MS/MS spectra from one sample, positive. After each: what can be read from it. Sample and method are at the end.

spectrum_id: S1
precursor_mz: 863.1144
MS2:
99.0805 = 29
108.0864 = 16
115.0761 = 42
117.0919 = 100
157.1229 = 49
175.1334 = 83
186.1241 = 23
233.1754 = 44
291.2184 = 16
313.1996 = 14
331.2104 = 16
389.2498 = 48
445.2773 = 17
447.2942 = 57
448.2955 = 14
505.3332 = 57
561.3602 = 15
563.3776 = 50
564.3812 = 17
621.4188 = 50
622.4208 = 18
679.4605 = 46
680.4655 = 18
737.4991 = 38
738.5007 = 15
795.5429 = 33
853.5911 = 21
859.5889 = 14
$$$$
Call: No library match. No formula scored well. tR 616 s.

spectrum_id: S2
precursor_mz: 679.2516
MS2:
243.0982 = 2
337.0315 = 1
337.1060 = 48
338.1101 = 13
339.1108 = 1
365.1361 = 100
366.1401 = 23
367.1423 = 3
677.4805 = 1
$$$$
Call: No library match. Formula candidates: C40H39O10+ (score 0.13, explains 93%). tR 627 s.

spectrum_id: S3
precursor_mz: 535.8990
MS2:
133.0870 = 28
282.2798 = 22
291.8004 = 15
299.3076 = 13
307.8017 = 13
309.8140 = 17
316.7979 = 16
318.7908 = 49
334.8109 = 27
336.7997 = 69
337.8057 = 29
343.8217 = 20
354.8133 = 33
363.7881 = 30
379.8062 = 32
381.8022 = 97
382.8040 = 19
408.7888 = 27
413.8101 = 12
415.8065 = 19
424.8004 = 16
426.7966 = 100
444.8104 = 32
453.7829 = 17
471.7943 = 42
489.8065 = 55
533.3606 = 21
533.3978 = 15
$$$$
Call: Likely inorganic or metal-containing ion. Estimated probability 0.80. tR 625 s.

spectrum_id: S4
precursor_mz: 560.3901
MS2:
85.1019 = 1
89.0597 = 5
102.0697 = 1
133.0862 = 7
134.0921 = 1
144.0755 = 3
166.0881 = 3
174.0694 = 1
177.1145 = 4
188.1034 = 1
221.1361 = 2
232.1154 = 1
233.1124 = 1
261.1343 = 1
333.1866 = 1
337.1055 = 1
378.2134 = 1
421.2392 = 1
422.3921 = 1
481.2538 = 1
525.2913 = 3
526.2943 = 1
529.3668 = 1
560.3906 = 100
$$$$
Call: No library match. No formula scored well. By mass alone: 89.0597 C4H9O2+, 85.1019 C6H13+. Possible markers: 89.0597 (polyethylene glycol unit). tR 623 s.

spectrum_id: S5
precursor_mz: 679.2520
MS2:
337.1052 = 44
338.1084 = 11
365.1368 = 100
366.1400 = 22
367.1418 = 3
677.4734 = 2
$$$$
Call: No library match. Formula candidates: C40H39O10+ (score 0.12, explains 94%). tR 594 s.

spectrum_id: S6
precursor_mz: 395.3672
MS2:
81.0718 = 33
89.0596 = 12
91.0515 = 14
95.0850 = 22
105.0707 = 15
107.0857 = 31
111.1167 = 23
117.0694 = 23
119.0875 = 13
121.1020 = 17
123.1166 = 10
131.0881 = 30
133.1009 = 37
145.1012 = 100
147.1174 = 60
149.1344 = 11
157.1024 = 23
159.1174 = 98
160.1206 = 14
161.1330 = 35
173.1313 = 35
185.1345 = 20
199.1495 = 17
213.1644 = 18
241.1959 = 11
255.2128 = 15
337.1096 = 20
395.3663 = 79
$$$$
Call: Best ion formula, uncertain: C29H47+. Class: Steroids and steroid derivatives. Estimated probability 0.88. tR 618 s.
Annotated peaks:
- 395.3663: precursor
- 255.2128: C19H27+
- 241.1959: C18H25+
- 213.1644: C16H21+
- 199.1495: C15H19+
- 185.1345: C14H17+
- 173.1313: C13H17+
- 161.1330: C12H17+
- 159.1174: C12H15+
- 157.1024: C12H13+
- 149.1344: C11H17+
- 147.1174: C11H15+
- 145.1012: C11H13+
- 133.1009: C10H13+
- 123.1166: C9H15+
- 121.1020: C9H13+
- 119.0875: C9H11+
- 117.0694: C9H9+
- 111.1167: C8H15+
- 107.0857: C8H11+
- 105.0707: C8H9+
- 95.0850: C7H11+
- 81.0718: C6H9+
Candidates, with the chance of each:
- Ikshusterol, CCC(CCC(C)C1CCC2C3C(O)C=C4CC(O)CCC4(C)C3CCC12C)C(C)C as [M+H-2H2O]+ 19%
- Stigmast-4-ene-3,6-diol, CCC(CCC(C)C1CCC2C3CC(O)C4=CC(O)CCC4(C)C3CCC12C)C(C)C as [M+H-2H2O]+ 4%
- CCC(CCC(C)C1CCC2C3C=CC4=CC=CCC4(C)C3CCC12C)C(C)C as [M+H]+ 4%
- something else 73%

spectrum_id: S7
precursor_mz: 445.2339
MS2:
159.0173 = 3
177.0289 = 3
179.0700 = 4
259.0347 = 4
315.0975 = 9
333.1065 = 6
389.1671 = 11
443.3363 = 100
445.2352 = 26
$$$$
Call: Best ion formula, uncertain: C20H39NaO7P+. Much of the strong signal is not assigned to this ion. tR 614 s.

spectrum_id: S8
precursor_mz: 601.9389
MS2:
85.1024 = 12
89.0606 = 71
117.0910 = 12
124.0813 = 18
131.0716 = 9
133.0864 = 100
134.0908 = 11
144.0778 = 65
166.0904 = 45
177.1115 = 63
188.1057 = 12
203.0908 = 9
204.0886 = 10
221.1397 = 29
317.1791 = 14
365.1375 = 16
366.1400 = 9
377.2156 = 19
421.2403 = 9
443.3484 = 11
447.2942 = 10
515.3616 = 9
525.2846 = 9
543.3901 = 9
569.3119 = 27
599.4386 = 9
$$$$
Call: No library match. No formula scored well. By mass alone: 89.0606 C4H9O2+, 85.1024 C6H13+. Possible markers: 89.0606 (polyethylene glycol unit). tR 620 s.

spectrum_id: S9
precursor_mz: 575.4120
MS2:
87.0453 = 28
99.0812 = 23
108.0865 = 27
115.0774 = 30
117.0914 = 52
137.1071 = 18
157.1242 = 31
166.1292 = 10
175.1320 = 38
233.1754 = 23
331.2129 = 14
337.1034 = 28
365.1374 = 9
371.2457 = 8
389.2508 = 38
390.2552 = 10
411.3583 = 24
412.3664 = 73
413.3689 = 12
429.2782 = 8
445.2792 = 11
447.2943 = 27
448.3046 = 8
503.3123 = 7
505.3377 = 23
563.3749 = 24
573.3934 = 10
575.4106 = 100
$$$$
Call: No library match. No formula scored well. By mass alone: 157.1242 C9H17O2+, 115.0774 C6H11O2+, 87.0453 C4H7O2+. tR 618 s.

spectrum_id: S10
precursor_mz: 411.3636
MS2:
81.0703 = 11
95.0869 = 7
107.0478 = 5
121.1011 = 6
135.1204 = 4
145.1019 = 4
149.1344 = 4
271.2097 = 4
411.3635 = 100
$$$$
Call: Best ion formula, uncertain: C29H47O+. Estimated probability 0.53. tR 610 s.
Annotated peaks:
- 411.3635: precursor
- 149.1344: C11H17+
- 145.1019: C11H13+
- 121.1011: C9H13+
- 107.0478: C7H7O+
- 95.0869: C7H11+
- 81.0703: C6H9+
Candidates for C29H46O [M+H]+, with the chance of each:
- C=C1C(=O)CC2CCC3(C)C4CCC5(C)C(C(C)CCCC(C)C)CCC5C4CC123 20%
- C=C1CC2CCC3(C)C4CCC5(C)C(C(C)CCCC(C)C)CCC5C4CC23C1=O 5%
- CC1=CC2CCC3(C)C4CCC5(C)C(C(C)CCCC(C)C)CCC5C4CC23C1=O 5%
- CC1=C(C(C)C)C1CC(C)C1CCC2C3CC=C4CC(O)CCC4(C)C3CCC12C 4%
- Calysterol, CC(C)C1=C(CC(C)C2CCC3C4CC=C5CC(O)CCC5(C)C4CCC23C)C1C 4%
- something else 62%

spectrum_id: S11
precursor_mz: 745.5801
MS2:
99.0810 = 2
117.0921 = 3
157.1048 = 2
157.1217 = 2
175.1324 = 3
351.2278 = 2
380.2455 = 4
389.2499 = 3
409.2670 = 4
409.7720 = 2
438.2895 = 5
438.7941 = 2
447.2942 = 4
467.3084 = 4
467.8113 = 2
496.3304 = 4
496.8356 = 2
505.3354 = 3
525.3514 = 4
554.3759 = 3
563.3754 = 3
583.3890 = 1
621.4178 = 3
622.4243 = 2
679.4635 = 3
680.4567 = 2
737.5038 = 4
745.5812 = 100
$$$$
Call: The ion is C40H82NaO10+. This ion alone may not settle the call. tR 633 s.

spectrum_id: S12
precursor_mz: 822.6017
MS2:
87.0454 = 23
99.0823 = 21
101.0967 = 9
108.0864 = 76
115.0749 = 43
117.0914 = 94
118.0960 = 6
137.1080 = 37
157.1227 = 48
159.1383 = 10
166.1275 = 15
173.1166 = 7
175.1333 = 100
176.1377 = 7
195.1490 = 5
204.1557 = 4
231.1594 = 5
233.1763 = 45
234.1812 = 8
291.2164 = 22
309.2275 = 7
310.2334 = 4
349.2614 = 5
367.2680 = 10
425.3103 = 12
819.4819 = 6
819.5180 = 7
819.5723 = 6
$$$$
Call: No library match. No formula scored well. By mass alone: 99.0823 C6H11O+, 87.0454 C4H7O2+. tR 602 s.

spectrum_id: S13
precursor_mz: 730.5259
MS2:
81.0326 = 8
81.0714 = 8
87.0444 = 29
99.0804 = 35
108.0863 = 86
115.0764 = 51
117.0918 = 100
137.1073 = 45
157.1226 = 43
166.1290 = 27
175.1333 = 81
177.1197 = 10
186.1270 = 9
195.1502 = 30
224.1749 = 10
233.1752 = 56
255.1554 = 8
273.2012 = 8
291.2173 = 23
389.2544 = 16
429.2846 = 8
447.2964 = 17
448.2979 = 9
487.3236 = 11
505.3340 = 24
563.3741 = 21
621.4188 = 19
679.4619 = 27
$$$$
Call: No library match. No formula scored well. By mass alone: 87.0444 C4H7O2+, 81.0714 C6H9+. tR 615 s.

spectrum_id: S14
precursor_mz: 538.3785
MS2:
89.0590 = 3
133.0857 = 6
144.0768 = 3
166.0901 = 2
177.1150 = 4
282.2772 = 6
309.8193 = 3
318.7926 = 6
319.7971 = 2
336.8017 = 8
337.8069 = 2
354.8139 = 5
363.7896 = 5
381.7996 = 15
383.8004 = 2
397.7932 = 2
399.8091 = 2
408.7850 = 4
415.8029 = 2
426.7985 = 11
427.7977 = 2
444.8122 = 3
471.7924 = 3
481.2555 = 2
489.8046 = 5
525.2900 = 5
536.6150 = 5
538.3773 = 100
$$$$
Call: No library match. No formula scored well. By mass alone: 89.0590 C4H9O2+. Possible markers: 89.0590 (polyethylene glycol unit). tR 624 s.

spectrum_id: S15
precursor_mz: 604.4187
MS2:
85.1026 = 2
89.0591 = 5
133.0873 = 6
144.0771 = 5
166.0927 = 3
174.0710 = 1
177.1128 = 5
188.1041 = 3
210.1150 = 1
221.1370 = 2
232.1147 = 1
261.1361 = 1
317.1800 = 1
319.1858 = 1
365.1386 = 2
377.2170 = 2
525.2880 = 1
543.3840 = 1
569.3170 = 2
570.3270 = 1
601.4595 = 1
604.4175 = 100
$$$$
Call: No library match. No formula scored well. By mass alone: 89.0591 C4H9O2+, 85.1026 C6H13+. Possible markers: 89.0591 (polyethylene glycol unit). tR 620 s.

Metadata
Species: Homo sapiens
Acquired on: maXis
Preparation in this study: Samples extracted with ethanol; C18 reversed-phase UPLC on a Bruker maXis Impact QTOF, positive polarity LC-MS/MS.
Material: oral cavity swab
Clinical group: healthy late preterm infant
Method: C18 RP-UPLC maXis Impact positive mode
Repository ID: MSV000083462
